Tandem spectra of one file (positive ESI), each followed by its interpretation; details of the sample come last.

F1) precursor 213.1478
x=150.0617 y=35
x=149.0592 y=459
x=135.1162 y=29
x=133.0996 y=28
x=107.0376 y=24
x=106.0396 y=53
x=105.0334 y=1000 <C7H5O+>
x=95.0488 y=193 <C6H7O+>
x=93.0709 y=25
x=91.0541 y=26
x=79.0540 y=30
x=77.0394 y=71 <C6H5+>
Ion formula C12H21O3+; adduct and structure open. A better scan would help confirm this. Observed at 4.7 min.

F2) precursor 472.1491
x=472.1501 y=91 <C26H22N3O6+ (precursor)>
x=310.0907 y=48
x=309.0862 y=349 <C17H13N2O4+>
x=291.0752 y=86 <C17H11N2O3+>
x=282.0947 y=72
x=281.0907 y=407 <C16H13N2O3+>
x=264.0839 y=133
x=263.0803 y=1000 <C16H11N2O2+>
x=262.1134 y=60
x=261.1079 y=389
x=259.0946 y=84
x=234.0786 y=32
x=233.0760 y=79 <C8H13N2O6+>
x=206.0827 y=25
Likely formula C26H21N3O6 ([M+H]+, ion C26H22N3O6+). Observed at 4.8 min.
Chance of each structure for C26H21N3O6 [M+H]+: O=C(NC(Cc1ccc(O)cc1)C(=O)O)c1cc2c([nH]c3ccccc32)c(-c2ccc(CO)o2)n1 (in silico): 0.21 | something else: 0.79

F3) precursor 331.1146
x=331.1118 y=166 <C16H20NaO6+ (precursor)>
x=215.0221 y=16
x=197.0113 y=12
x=179.0005 y=14
x=177.0900 y=10
x=151.0692 y=11
x=150.0620 y=93
x=149.0593 y=1000 <C9H9O2+>
x=107.0854 y=18
x=106.0340 y=17
x=105.0334 y=234 <C7H5O+>
x=95.0845 y=16
Likely formula C16H20O6 ([M+Na]+, ion C16H20NaO6+). Observed at 4.8 min.
Chance of each structure for C16H20O6 [M+Na]+: 2-[2-(2-prop-2-enoyloxyethoxy)ethoxy]ethyl benzoate, C=CC(=O)OCCOCCOCCOC(=O)c1ccccc1: 0.09 | CCOC(=O)CC1(C2(c3ccccc3)OCCO2)OCCO1: 0.08 | something else: 0.83

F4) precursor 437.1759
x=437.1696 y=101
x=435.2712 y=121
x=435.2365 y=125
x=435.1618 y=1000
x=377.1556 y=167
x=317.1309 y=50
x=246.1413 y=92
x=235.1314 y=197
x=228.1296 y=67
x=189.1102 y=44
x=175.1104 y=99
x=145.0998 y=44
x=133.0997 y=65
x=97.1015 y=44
Likely formula C20H30O9 ([M+Na]+, ion C20H30NaO9+). Observed at 4.8 min.

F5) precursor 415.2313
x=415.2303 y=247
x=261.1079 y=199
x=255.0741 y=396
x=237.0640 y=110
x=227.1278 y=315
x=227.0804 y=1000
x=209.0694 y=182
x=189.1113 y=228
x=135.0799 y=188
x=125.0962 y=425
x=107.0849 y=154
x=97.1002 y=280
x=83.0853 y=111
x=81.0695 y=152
Ion formula C21H35O8+; adduct and structure open. A better scan would help confirm this. Observed at 4.9 min.

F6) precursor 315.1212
x=254.0873 y=11
x=253.0847 y=64 <C16H13O3+>
x=210.0629 y=31
x=209.0582 y=252 <C14H9O2+>
x=181.0641 y=26
x=158.1520 y=13
x=153.0691 y=62 <C12H9+>
x=152.0595 y=11
x=151.0637 y=11
x=150.0618 y=93
x=149.0589 y=1000 <C9H9O2+>
x=106.0373 y=27
x=105.0329 y=330 <C7H5O+>
Tentatively Diethylene glycol dibenzoate, O=C(OCCOCCOC(=O)c1ccccc1)c1ccccc1 (C18H18O5, [M+H]+). Observed at 4.9 min.
Chance of each structure for C18H18O5 [M+H]+: Diethylene glycol dibenzoate, O=C(OCCOCCOC(=O)c1ccccc1)c1ccccc1: 0.52 | O=C(OCCOCCO)c1ccc(C(=O)c2ccccc2)cc1 (in silico): 0.08 | something else: 0.40

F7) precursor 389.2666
x=371.2546 y=288 <C24H35O3+>
x=354.2483 y=246
x=353.2447 y=1000 <C24H33O2+>
x=336.2368 y=246
x=335.2353 y=913 <C24H31O+>
x=317.2230 y=243 <C24H29+>
x=245.1524 y=298 <C16H21O2+>
x=229.1583 y=223 <C16H21O+>
x=227.1414 y=262 <C16H19O+>
x=185.1304 y=211 <C14H17+>
x=169.0994 y=213 <C13H13+>
x=147.1158 y=237 <C11H15+>
x=145.1003 y=231 <C11H13+>
x=133.0986 y=311
Tentatively 7-Ketodeoxycholic acid, CC(CCC(=O)O)C1CCC2C3C(=O)CC4CC(O)CCC4(C)C3CC(O)C12C (C24H38O5, [M+H-H2O]+). Likely class: Steroids and steroid derivatives. Observed at 4.9 min.
Chance of each structure: 7-Ketodeoxycholic acid, CC(CCC(=O)O)C1CCC2C3C(=O)CC4CC(O)CCC4(C)C3CC(O)C12C as [M+H-H2O]+: 0.66 | 3,12-Diketocholanic acid, CC(CCC(=O)O)C1CCC2C3CCC4CC(=O)CCC4(C)C3CC(=O)C12C as [M+H]+: 0.08 | something else: 0.26

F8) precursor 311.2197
x=293.2089 y=125 <C18H29O3+>
x=195.1365 y=77 <C12H19O2+>
x=149.0935 y=74
x=149.0591 y=1000 <C9H9O2+>
x=135.1164 y=85 <C10H15+>
x=133.1007 y=71 <C10H13+>
x=109.0995 y=71 <C8H13+>
x=107.0844 y=128 <C8H11+>
x=105.0703 y=81 <C8H9+>
x=105.0327 y=412 <C7H5O+>
x=97.1005 y=103 <C7H13+>
x=95.0854 y=69 <C7H11+>
x=95.0485 y=146 <C6H7O+>
x=93.0698 y=92 <C7H9+>
Ion formula C18H31O4+; adduct and structure open. A better scan would help confirm this. Observed at 4.9 min.

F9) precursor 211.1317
x=150.0627 y=35
x=149.0585 y=541 <C9H9O2+>
x=145.1045 y=16
x=107.0831 y=18
x=106.0375 y=39
x=105.0699 y=46 <C8H9+>
x=105.0329 y=1000 <C7H5O+>
x=95.0495 y=108 <C6H7O+>
x=91.0541 y=29
x=83.0502 y=32
x=81.0720 y=23
x=81.0339 y=19
x=79.0538 y=18
x=77.0380 y=78 <C6H5+>
Ion formula probably C12H19O3+. A better scan would help confirm this. Observed at 4.9 min.

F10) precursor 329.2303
x=293.2094 y=104 <C18H29O3+>
x=211.1301 y=45
x=193.1207 y=67
x=157.1224 y=90 <C9H17O2+>
x=155.1064 y=45 <C9H15O2+>
x=151.1109 y=45 <C10H15O+>
x=149.0587 y=1000 <C9H9O2+>
x=139.1107 y=106 <C9H15O+>
x=131.0842 y=40 <C10H11+>
x=121.1002 y=74 <C9H13+>
x=119.0841 y=39
x=109.1004 y=81 <C8H13+>
x=105.0338 y=288 <C7H5O+>
x=83.0867 y=37
Likely formula C18H32O5 ([M+H]+, ion C18H33O5+). Observed at 5.0 min.

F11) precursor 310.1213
x=205.1206 y=11
x=184.9649 y=79
x=179.9860 y=15
x=168.9521 y=54
x=167.9567 y=37
x=166.9547 y=1000 <C3H4O4PS+>
x=151.1096 y=13
x=119.0351 y=13
x=118.0312 y=236 <C4H8NOS+>
x=117.0187 y=19
x=116.0153 y=342 <C4H6NOS+>
x=100.0208 y=100 <C4H6NS+>
x=86.9893 y=24
x=71.0135 y=106
Ion formula probably C12H25NO4PS+. Observed at 5.0 min.
Chance of each structure for C12H24NO4PS [M+H]+: CCCCOP(=O)(OCCCC)SC=CC(=O)NC (in silico): 0.13 | something else: 0.87

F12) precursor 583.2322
x=583.2340 y=1000 <C26H40NaO13+ (precursor)>
x=581.3595 y=64
x=524.2130 y=223
x=523.2117 y=649 <C24H36NaO11+>
x=464.1936 y=126
x=463.1898 y=412 <C22H32NaO9+>
x=403.1696 y=236 <C20H28NaO7+>
x=343.1479 y=159 <C18H24NaO5+>
x=283.1277 y=94 <C16H20NaO3+>
x=261.1466 y=60
x=201.1258 y=299
x=159.1162 y=76
x=143.0841 y=229
x=131.0861 y=59 <C10H11+>
Ion formula probably C26H40NaO13+. Observed at 5.1 min.

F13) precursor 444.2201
x=429.2973 y=407
x=233.0779 y=323 <C13H13O4+>
x=227.1222 y=119
x=163.0741 y=301 <C10H11O2+>
x=159.1154 y=82 <C12H15+>
x=159.0655 y=104 <C7H11O4+>
x=157.0981 y=90
x=150.0636 y=92
x=149.0579 y=1000 <C9H9O2+>
x=145.1010 y=144 <C11H13+>
x=145.0477 y=139 <C6H9O4+>
x=133.0622 y=240
x=131.0853 y=106 <C10H11+>
x=105.0322 y=192 <C7H5O+>
Likely formula C21H30O9 ([M+NH4]+, ion C21H34NO9+). A better scan would help confirm this. Observed at 5.1 min.

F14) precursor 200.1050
x=200.1045 y=364 <C13H14NO+ (precursor)>
x=198.0905 y=43
x=185.0843 y=79
x=168.0553 y=35
x=167.0707 y=24
x=165.0682 y=41 <C13H9+>
x=110.0546 y=62
x=109.0510 y=1000
x=108.0423 y=232
x=107.0714 y=172
x=106.0639 y=152 <C7H8N+>
x=80.0498 y=38
[M+H]+ of C13H13NO; a weak lead is 3-(4-methylanilino)phenol, Cc1ccc(Nc2cccc(O)c2)cc1 or something close to it. Likely class: Benzene and substituted derivatives. Observed at 5.1 min.

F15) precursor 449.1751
x=449.1736 y=1000 <C21H30NaO9+ (precursor)>
x=447.2719 y=67
x=447.2380 y=51
x=430.2974 y=45
x=429.2971 y=208
x=333.0926 y=54 <C15H18NaO7+>
x=229.0661 y=227
x=227.1782 y=45
x=199.1467 y=41
x=149.0578 y=258
x=149.0235 y=48 <C8H5O3+>
x=133.0631 y=559
x=105.0691 y=49
x=105.0326 y=53
Ion formula probably C21H30NaO9+. A better scan would help confirm this. Observed at 5.1 min.

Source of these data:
Sample origin: Homo sapiens
Instrument: maXis
Preparation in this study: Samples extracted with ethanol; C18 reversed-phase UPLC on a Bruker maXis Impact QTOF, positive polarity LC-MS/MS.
Material: feces
Clinical group: healthy late preterm infant
Method: C18 RP-UPLC maXis Impact positive mode
Keywords: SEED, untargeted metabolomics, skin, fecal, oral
